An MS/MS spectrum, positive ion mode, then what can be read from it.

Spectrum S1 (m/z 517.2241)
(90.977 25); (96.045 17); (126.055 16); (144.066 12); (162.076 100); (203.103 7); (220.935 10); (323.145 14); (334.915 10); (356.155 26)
Fragments with one fitting formula: 144.066 C6H10NO3+, 126.055 C6H8NO2+, 96.045 C5H6NO+. It comes off at 0.6 min.

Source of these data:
Source given for the study: environmental samples
Acquired on: Q Exactive
Preparation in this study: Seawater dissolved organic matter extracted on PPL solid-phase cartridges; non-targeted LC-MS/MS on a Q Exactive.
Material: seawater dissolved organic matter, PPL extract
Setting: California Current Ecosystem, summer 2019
Extract: PPL solid-phase extraction
Project: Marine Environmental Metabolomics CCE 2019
